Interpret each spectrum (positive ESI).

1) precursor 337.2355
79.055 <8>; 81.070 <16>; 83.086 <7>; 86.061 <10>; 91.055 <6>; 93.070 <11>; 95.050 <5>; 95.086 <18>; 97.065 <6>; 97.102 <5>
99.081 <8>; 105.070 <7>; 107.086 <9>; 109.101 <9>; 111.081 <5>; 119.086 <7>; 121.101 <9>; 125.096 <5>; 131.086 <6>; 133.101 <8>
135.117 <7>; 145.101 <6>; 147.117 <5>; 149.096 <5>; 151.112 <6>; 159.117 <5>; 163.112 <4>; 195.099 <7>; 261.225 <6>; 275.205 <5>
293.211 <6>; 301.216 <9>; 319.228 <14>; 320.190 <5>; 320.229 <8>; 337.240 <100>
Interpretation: Neutral losses: 2 H2O to 301.216. Small ions: 159.117 C12H15+, 149.096 C10H13O+, 147.117 C11H15+, 145.101 C11H13+, 135.117 C10H15+, 131.086 C10H11+, 119.086 C9H11+, 111.081 C7H11O+, 109.101 C8H13+, 107.086 C8H11+, 105.070 C8H9+, 99.081 C6H11O+, 97.102 C7H13+, 97.065 C6H9O+, 95.086 C7H11+, 95.050 C6H7O+, 93.070 C7H9+, 91.055 C7H7+, 86.061 C4H8NO+, 83.086 C6H11+, 81.070 C6H9+, 79.055 C6H7+. tR 276 s.

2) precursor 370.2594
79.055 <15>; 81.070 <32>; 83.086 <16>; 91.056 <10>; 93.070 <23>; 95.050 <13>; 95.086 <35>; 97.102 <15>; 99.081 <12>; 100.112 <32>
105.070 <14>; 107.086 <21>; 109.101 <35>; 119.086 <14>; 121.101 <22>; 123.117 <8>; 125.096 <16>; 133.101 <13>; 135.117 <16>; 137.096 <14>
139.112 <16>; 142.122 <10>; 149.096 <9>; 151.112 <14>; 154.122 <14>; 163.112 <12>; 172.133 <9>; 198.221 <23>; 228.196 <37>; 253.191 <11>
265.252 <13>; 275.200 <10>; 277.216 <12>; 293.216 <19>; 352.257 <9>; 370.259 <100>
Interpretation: Ranked ion formulas (unconfirmed): C20H36NO5+ (score 0.70, explains 95%). Under C20H36NO5+: fragments: 277.216 C18H29O2+, 275.200 C18H27O2+, 265.252 C18H33O+, 228.196 C13H26NO2+, 198.221 C13H28N+, 172.133 C9H18NO2+, 163.112 C11H15O+, 154.122 C9H16NO+, 151.112 C10H15O+, 149.096 C10H13O+, 142.122 C8H16NO+, 139.112 C9H15O+, 137.096 C9H13O+, 135.117 C10H15+, 123.117 C9H15+, 119.086 C9H11+, 109.101 C8H13+, 107.086 C8H11+, 105.070 C8H9+, 100.112 C6H14N+, 99.081 C6H11O+, 97.102 C7H13+, 95.086 C7H11+, 95.050 C6H7O+, 93.070 C7H9+, 83.086 C6H11+, 81.070 C6H9+, 79.055 C6H7+. tR 272 s.

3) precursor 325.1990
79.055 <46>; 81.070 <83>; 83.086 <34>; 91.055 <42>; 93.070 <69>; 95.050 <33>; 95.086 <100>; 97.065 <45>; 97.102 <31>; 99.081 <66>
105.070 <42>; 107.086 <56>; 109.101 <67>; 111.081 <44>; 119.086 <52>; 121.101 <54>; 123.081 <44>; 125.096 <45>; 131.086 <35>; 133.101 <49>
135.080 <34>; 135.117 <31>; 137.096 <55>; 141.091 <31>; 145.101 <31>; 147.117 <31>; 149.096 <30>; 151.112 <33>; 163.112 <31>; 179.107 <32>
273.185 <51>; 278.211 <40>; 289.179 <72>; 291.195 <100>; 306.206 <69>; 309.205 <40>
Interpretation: Neutral losses: 2 H2O to 289.179. Small ions: 147.117 C11H15+, 145.101 C11H13+, 135.117 C10H15+, 135.080 C9H11O+, 131.086 C10H11+, 123.081 C8H11O+, 119.086 C9H11+, 111.081 C7H11O+, 109.101 C8H13+, 107.086 C8H11+, 105.070 C8H9+, 99.081 C6H11O+, 97.102 C7H13+, 97.065 C6H9O+, 95.086 C7H11+, 95.050 C6H7O+, 93.070 C7H9+, 91.055 C7H7+, 83.086 C6H11+, 81.070 C6H9+, 79.055 C6H7+. tR 274 s.

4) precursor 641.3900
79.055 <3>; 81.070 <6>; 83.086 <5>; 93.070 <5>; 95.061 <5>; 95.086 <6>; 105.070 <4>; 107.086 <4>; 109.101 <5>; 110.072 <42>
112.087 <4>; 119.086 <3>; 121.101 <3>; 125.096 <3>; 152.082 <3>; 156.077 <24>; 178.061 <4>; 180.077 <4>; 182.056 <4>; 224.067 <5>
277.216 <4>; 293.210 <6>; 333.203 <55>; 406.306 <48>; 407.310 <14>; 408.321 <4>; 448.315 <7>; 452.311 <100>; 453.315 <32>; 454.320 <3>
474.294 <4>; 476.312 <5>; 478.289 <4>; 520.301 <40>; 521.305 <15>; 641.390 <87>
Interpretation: Small ions: 156.077 C6H10N3O2+, 110.072 C5H8N3+, 95.086 C7H11+, 95.061 C5H7N2+, 81.070 C6H9+. tR 274 s.

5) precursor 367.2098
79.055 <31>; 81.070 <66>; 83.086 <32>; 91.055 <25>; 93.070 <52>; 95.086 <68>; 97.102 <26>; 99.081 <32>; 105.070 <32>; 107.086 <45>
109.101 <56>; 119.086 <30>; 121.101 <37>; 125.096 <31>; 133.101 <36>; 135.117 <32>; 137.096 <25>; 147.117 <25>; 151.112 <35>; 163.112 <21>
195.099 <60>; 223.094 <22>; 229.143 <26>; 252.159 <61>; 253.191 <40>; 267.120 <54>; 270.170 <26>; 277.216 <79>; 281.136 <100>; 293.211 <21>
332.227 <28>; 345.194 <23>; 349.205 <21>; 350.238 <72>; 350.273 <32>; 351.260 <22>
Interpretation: Neutral losses: C2H2O3 to 293.211. Small ions: 151.112 C10H15O+, 147.117 C11H15+, 137.096 C9H13O+, 135.117 C10H15+, 119.086 C9H11+, 109.101 C8H13+, 107.086 C8H11+, 105.070 C8H9+, 99.081 C6H11O+, 97.102 C7H13+, 95.086 C7H11+, 93.070 C7H9+, 91.055 C7H7+, 83.086 C6H11+, 81.070 C6H9+, 79.055 C6H7+. tR 273 s.

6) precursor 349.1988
79.056 <1>; 81.070 <2> <C6H9+>; 83.086 <1> <C6H11+>; 91.055 <1> <C7H7+>; 93.071 <2>; 95.050 <1> <C6H7O+>; 95.086 <2> <C7H11+>; 105.071 <1>; 107.049 <1> <C7H7O+>; 107.086 <2> <C8H11+>
109.103 <2>; 113.060 <1> <C6H9O2+>; 119.086 <1> <C9H11+>; 121.066 <1>; 121.103 <1>; 125.096 <1>; 133.101 <1>; 135.119 <1>; 145.103 <1>; 147.117 <1> <C11H15+>
151.112 <1> <C10H15O+>; 159.119 <1>; 161.135 <1>; 177.127 <1> <C12H17O+>; 195.099 <1> <C9H16NaO3+>; 221.115 <2> <C11H18NaO3+>; 223.094 <3> <C10H16NaO4+>; 225.110 <2> <C10H18NaO4+>; 275.205 <1>; 305.224 <1>
313.178 <1>; 315.202 <1>; 331.189 <2> <C18H28NaO4+ (loss of H2O)>; 332.226 <1>; 333.214 <2>; 349.198 <100> <precursor>
Interpretation: C18H30NaO5+; most likely C18H30O5 as [M+Na]+. No structure assigned. Class: Fatty Acyls. This scan alone may not settle the call. (p = 0.85). tR 271 s.

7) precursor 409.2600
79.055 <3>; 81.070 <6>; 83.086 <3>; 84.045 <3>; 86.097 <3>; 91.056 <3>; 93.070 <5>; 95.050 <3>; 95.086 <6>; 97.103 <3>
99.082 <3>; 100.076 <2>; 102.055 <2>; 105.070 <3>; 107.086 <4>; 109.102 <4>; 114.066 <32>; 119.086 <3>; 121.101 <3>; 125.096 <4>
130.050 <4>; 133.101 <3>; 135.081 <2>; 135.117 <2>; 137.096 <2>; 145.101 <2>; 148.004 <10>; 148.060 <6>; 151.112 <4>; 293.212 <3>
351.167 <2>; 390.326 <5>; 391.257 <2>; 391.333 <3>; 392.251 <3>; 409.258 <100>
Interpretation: Best ion formula, uncertain: C23H37O6+. This scan alone may not settle the call. tR 271 s.

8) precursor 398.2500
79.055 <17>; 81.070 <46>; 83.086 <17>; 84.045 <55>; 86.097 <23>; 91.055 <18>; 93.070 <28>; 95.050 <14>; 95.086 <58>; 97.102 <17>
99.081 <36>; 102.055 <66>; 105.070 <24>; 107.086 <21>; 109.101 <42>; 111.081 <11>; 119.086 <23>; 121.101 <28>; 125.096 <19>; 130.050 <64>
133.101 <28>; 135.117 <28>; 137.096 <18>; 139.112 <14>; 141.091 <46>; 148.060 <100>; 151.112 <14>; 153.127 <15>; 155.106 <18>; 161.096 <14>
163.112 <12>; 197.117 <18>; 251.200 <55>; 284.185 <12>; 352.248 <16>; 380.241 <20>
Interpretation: Neutral losses: H2O to 380.241. Small ions: 137.096 C9H13O+, 135.117 C10H15+, 130.050 C5H8NO3+, 119.086 C9H11+, 111.081 C7H11O+, 109.101 C8H13+, 107.086 C8H11+, 105.070 C8H9+, 102.055 C4H8NO2+, 99.081 C6H11O+, 97.102 C7H13+, 95.086 C7H11+, 95.050 C6H7O+, 93.070 C7H9+, 91.055 C7H7+, 86.097 C5H12N+, 84.045 C4H6NO+, 83.086 C6H11+, 81.070 C6H9+, 79.055 C6H7+. Ranked ion formulas (unconfirmed): C19H37NNaO6+ (score 0.18, explains 100%). tR 273 s.

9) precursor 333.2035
79.055 <1> <C6H7+>; 81.070 <4> <C6H9+>; 83.086 <1> <C6H11+>; 85.102 <2> <C6H13+>; 91.056 <1>; 93.070 <2> <C7H9+>; 95.086 <4> <C7H11+>; 97.102 <1> <C7H13+>; 99.082 <1>; 105.070 <1> <C8H9+>
107.086 <1> <C8H11+>; 109.102 <2> <C8H13+>; 113.096 <3> <C7H13O+>; 119.087 <1>; 121.101 <2>; 123.118 <1>; 125.096 <2>; 131.086 <1> <C10H11+>; 133.101 <2>; 135.117 <2> <C10H15+>
147.117 <1> <C11H15+>; 149.098 <1>; 149.133 <1> <C11H17+>; 153.127 <1> <C10H17O+>; 159.117 <1> <C12H15+>; 173.119 <1>; 194.115 <4>; 196.144 <3>; 220.131 <1>; 234.146 <1>
261.222 <1>; 279.232 <9>; 280.235 <3>; 315.193 <2> <C18H28NaO3+ (loss of H2O)>; 317.210 <2>; 333.203 <100> <precursor>
Interpretation: C18H30NaO4+; most likely C18H30O4 as [M+Na]+. No structure assigned. This scan alone may not settle the call. (p = 0.87). tR 270 s.

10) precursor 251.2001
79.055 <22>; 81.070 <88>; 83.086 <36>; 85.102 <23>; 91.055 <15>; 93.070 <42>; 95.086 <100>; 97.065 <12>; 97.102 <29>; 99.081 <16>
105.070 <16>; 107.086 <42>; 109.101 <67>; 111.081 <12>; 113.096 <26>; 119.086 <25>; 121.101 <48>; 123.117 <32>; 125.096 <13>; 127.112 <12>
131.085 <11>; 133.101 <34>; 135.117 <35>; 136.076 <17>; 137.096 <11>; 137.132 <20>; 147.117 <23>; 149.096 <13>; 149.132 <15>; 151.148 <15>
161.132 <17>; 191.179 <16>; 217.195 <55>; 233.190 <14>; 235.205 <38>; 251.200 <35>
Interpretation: Neutral losses: H2O to 233.190, C2H4O2 to 191.179. Small ions: 161.132 C12H17+, 151.148 C11H19+, 149.132 C11H17+, 147.117 C11H15+, 137.132 C10H17+, 135.117 C10H15+, 127.112 C8H15O+, 123.117 C9H15+, 119.086 C9H11+, 113.096 C7H13O+, 111.081 C7H11O+, 109.101 C8H13+, 107.086 C8H11+, 105.070 C8H9+, 99.081 C6H11O+, 97.102 C7H13+, 97.065 C6H9O+, 95.086 C7H11+, 93.070 C7H9+, 91.055 C7H7+, 85.102 C6H13+, 83.086 C6H11+, 81.070 C6H9+, 79.055 C6H7+. tR 274 s.

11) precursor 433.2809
137.046 <100> <C5H5N4O+>; 138.050 <6>; 229.143 <9> <C12H21O4+>; 415.270 <21> <C23H35N4O3+ (loss of H2O)>; 416.273 <7>; 433.280 <12> <precursor>
Interpretation: Best ion formula, uncertain: C23H37N4O4+. (p = 0.61). tR 276 s.

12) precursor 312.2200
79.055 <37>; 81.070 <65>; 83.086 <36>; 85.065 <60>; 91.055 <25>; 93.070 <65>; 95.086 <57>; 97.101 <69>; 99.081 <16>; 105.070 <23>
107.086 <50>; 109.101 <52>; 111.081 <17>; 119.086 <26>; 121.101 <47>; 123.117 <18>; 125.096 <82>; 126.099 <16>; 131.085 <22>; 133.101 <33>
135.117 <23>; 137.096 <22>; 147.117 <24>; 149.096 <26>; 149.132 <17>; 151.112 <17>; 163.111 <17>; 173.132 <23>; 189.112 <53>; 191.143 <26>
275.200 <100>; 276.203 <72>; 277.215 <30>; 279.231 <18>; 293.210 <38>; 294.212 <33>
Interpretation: Small ions: 149.132 C11H17+, 147.117 C11H15+, 135.117 C10H15+, 123.117 C9H15+, 119.086 C9H11+, 111.081 C7H11O+, 109.101 C8H13+, 107.086 C8H11+, 105.070 C8H9+, 99.081 C6H11O+, 97.101 C7H13+, 95.086 C7H11+, 93.070 C7H9+, 91.055 C7H7+, 85.065 C5H9O+, 83.086 C6H11+, 81.070 C6H9+, 79.055 C6H7+. tR 271 s.

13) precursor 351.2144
79.055 <2> <C6H7+>; 81.070 <5> <C6H9+>; 83.086 <3> <C6H11+>; 91.055 <2> <C7H7+>; 93.070 <4> <C7H9+>; 95.086 <5> <C7H11+>; 97.065 <1> <C6H9O+>; 99.082 <2>; 100.076 <9>; 105.070 <2> <C8H9+>
107.086 <3> <C8H11+>; 109.103 <2>; 111.081 <2> <C7H11O+>; 119.086 <3> <C9H11+>; 121.101 <3>; 125.096 <2>; 131.087 <2>; 133.101 <2>; 135.117 <2> <C10H15+>; 137.096 <1> <C9H13O+>
147.117 <2> <C11H15+>; 151.112 <2> <C10H15O+>; 159.119 <1>; 161.135 <2>; 163.114 <1>; 177.127 <1> <C12H17O+>; 225.109 <11> <C10H18NaO4+>; 226.113 <2>; 259.206 <2> <C18H27O+ (loss of H5NaO4)>; 275.205 <1>
277.221 <3>; 317.211 <2>; 333.213 <2>; 334.209 <2>; 349.169 <2>; 351.214 <100> <precursor>
Interpretation: Best ion formula, uncertain: C18H32NaO5+. Another ion of the same compound would help confirm this. (p = 0.85). tR 277 s.

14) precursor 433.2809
137.046 <100> <C5H5N4O+>; 138.050 <6>; 139.050 <4>; 415.270 <13> <C23H35N4O3+ (loss of H2O)>; 416.274 <4>; 433.280 <10> <precursor>
Interpretation: Best ion formula, uncertain: C23H37N4O4+. (p = 0.61). tR 270 s.

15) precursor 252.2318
79.055 <14> <C6H7+>; 81.070 <88> <C6H9+>; 83.086 <39> <C6H11+>; 91.055 <15> <C7H7+>; 93.070 <26> <C7H9+>; 95.086 <100> <C7H11+>; 97.065 <14> <C6H9O+>; 97.102 <30> <C7H13+>; 99.081 <17> <C6H11O+>; 100.076 <17> <C5H10NO+>
105.070 <16> <C8H9+>; 107.086 <23> <C8H11+>; 109.101 <60> <C8H13+>; 111.081 <11> <C7H11O+>; 113.096 <10> <C7H13O+>; 114.092 <15> <C6H12NO+>; 119.086 <28> <C9H11+>; 121.101 <33>; 123.117 <32> <C9H15+>; 128.107 <10> <C7H14NO+>
133.101 <36>; 135.117 <30> <C10H15+>; 137.096 <12> <C9H13O+>; 137.132 <26> <C10H17+>; 147.117 <28>; 149.132 <12> <C11H17+>; 151.148 <23> <C11H19+>; 153.127 <10> <C10H17O+ (loss of C6H13N)>; 161.132 <23>; 191.179 <11> <C14H23+ (loss of C2H7NO)>
193.195 <10> <C14H25+ (loss of C2H5NO)>; 217.195 <74> <C16H25+ (loss of H2O + NH3)>; 218.198 <18>; 235.205 <54> <C16H27O+ (loss of NH3)>; 236.209 <12>; 252.231 <54> <precursor>
Interpretation: Tentatively the lipid FA 16:2 amide (C16H29NO, [M+H]+). (p = 0.53). tR 270 s.

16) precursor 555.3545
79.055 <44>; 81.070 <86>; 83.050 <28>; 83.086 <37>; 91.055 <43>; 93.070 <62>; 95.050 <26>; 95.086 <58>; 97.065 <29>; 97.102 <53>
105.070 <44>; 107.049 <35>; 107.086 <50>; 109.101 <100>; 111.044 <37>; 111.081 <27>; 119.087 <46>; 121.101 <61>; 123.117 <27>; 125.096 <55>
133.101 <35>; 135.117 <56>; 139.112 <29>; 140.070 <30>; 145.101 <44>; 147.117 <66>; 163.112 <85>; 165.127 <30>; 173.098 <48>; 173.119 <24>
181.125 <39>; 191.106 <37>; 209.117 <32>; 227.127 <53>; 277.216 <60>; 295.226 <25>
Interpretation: Small ions: 147.117 C11H15+, 145.101 C11H13+, 139.112 C9H15O+, 135.117 C10H15+, 123.117 C9H15+, 111.081 C7H11O+, 111.044 C6H7O2+, 109.101 C8H13+, 107.086 C8H11+, 107.049 C7H7O+, 105.070 C8H9+, 97.102 C7H13+, 97.065 C6H9O+, 95.086 C7H11+, 95.050 C6H7O+, 93.070 C7H9+, 91.055 C7H7+, 83.086 C6H11+, 83.050 C5H7O+, 81.070 C6H9+, 79.055 C6H7+. Ranked ion formulas (unconfirmed): C30H51O9+ (score 0.18, explains 87%). tR 277 s.

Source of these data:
Source given for the study: Homo sapiens
Instrument: Q Exactive
Preparation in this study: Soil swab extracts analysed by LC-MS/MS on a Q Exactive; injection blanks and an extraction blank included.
Setting: pine forest
Material: soil beneath corpse left hip
Treatment: corpse decomposition
Health: post rupture
Time: 14 days since placement
Study: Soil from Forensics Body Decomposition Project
Keywords: Corpse, Swab, Decomposition
